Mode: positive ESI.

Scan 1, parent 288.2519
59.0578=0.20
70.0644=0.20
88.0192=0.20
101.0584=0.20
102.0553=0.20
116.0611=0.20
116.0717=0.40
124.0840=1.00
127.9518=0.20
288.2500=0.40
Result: By mass alone: 116.0717 C5H10NO2+, 102.0553 C4H8NO2+, 70.0644 C4H8N+. No formula scored well. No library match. The spectrum may be mixed. Retention time: 131 s.

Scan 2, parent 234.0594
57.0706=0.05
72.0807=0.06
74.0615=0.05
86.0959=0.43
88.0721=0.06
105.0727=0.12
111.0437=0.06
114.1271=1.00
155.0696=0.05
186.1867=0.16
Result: By mass alone: 72.0807 C4H10N+. Ranked ion formulas (unconfirmed): C9H16NO2S2+ 0.14. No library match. The spectrum may be mixed. Retention time: 135 s.

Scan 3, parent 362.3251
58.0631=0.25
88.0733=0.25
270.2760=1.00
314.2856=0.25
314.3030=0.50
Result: Ranked ion formulas (unconfirmed): C20H44NO4+ 0.31. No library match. Retention time: 130 s.

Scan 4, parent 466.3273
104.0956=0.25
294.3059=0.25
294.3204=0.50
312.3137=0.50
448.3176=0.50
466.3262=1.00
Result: A weak lead: LPE O-18:1, C23H48NO6P, [M+H]+. Retention time: 129 s.

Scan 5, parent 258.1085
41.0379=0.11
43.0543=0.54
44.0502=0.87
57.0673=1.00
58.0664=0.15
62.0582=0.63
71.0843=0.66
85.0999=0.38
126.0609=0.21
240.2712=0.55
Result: By mass alone: 85.0999 C6H13+, 71.0843 C5H11+, 58.0664 C3H8N+, 44.0502 C2H6N+, 43.0543 C3H7+, 41.0379 C3H5+. No formula scored well. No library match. The spectrum may be mixed. Retention time: 137 s.

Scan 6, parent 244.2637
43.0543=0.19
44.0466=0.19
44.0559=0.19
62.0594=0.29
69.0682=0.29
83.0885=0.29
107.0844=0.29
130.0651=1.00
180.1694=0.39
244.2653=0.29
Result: Best ion formula, uncertain: C15H34NO+. A better scan would help confirm this. Much of the strong signal is not assigned to this ion. Retention time: 127 s.

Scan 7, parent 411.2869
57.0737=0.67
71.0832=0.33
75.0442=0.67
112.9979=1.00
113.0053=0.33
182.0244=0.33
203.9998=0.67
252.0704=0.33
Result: Best ion formula, uncertain: C20H44O6P+. A better scan would help confirm this. Much of the strong signal is not assigned to this ion. The spectrum may be mixed. Retention time: 131 s.

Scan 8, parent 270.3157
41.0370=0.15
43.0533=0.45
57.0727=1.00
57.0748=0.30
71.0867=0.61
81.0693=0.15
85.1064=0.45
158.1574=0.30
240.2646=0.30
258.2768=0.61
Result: Ion formula C18H40N+; adduct and structure open. A better scan would help confirm this. Much of the strong signal is not assigned to this ion. Retention time: 137 s.

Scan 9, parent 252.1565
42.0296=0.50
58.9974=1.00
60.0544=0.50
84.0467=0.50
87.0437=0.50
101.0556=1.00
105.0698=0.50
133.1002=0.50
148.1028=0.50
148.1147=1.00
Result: Best ion formula, uncertain: C12H23NNaO3+. This ion alone may not settle the call. Much of the strong signal is not assigned to this ion. The spectrum may be mixed. Retention time: 131 s.

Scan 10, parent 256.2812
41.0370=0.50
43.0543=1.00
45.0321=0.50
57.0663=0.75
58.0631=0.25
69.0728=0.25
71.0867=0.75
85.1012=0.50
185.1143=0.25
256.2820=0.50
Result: By mass alone: 45.0321 C2H5O+, 43.0543 C3H7+, 41.0370 C3H5+. No formula scored well. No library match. Retention time: 129 s.

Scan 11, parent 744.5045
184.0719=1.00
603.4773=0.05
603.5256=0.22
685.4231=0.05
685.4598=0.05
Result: Ranked ion formulas (unconfirmed): C43H70NO9+ 0.10. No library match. Retention time: 133 s.

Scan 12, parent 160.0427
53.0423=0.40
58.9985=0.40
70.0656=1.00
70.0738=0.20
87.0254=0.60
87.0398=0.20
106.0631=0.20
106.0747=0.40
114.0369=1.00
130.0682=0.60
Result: Best ion formula, uncertain: C6H10NO2S+. Much of the strong signal is not assigned to this ion. Retention time: 132 s.

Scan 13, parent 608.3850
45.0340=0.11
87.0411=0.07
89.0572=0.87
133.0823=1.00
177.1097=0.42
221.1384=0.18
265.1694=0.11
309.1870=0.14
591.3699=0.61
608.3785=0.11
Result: Ion formula C26H58NO14+; adduct and structure open. A better scan would help confirm this. Much of the strong signal is not assigned to this ion. Retention time: 129 s.

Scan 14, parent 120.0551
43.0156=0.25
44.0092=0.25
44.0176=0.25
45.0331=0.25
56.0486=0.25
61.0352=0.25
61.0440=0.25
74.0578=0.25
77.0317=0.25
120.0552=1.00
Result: Best ion formula, uncertain: C6H6N3+. This spectrum alone may not be enough to confirm it. Retention time: 131 s.

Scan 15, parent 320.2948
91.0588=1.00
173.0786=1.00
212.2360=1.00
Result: Likely formula C21H38NO ([M]+, ion C21H38NO+). The spectrum may be mixed. Retention time: 133 s.

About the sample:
Species: Homo sapiens
Instrument: ABI Sciex 6600 TripleTOF
Run details: genotype: wild type; strain: PLC/PRF/5 (PLC) hepatocellular carcinoma cell line; material: Cultured cells; chromatography: HILIC; ACQUITY UPLC BEH Amide (100 x 2.1mm,1.7um)
Data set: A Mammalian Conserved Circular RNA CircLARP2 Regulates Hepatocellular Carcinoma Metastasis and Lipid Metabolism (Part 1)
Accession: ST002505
